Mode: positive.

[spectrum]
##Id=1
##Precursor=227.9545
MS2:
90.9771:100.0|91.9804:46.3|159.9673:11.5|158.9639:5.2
Likely inorganic or metal-containing ion. Estimated probability 0.80. Elutes at 0.6 min.

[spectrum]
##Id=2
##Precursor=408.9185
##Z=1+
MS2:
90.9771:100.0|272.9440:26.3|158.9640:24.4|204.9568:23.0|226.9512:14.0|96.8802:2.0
Likely inorganic or metal-containing ion. Estimated probability 0.80. Elutes at 0.6 min.

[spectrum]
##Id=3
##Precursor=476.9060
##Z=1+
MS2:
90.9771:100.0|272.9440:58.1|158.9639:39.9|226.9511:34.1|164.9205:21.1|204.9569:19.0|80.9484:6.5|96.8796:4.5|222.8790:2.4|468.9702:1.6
Likely inorganic or metal-containing ion. Estimated probability 0.80. Elutes at 0.6 min.

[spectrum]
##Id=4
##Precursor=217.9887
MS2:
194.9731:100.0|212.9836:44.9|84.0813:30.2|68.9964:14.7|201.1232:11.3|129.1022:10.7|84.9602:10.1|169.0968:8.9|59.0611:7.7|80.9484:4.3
Likely inorganic or metal-containing ion. A better scan would help confirm this. Estimated probability 0.78. Elutes at 0.5 min.

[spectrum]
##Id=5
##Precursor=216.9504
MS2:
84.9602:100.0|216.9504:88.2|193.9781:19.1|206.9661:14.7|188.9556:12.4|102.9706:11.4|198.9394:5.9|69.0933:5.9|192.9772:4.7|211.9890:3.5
Likely inorganic or metal-containing ion. Estimated probability 0.80. Elutes at 0.5 min.

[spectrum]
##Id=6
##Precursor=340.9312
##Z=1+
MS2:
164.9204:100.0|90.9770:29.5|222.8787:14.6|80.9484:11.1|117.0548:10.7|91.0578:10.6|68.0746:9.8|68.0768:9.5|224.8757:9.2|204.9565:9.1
Likely inorganic or metal-containing ion. A better scan would help confirm this. Estimated probability 0.78. Elutes at 0.6 min.

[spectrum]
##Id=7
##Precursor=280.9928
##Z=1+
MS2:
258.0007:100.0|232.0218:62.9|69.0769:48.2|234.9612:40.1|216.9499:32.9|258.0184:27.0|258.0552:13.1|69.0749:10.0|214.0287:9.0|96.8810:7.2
Likely inorganic or metal-containing ion. A better scan would help confirm this. Estimated probability 0.78. Elutes at 0.5 min.

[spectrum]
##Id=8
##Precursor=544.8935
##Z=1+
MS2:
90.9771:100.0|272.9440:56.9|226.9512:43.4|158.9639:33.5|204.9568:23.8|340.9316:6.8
Likely inorganic or metal-containing ion. Estimated probability 0.80. Elutes at 0.6 min.

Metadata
Source given for the study: environmental samples
Method: laboratory 9
Material: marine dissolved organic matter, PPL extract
Extract: PPL solid-phase extraction
Data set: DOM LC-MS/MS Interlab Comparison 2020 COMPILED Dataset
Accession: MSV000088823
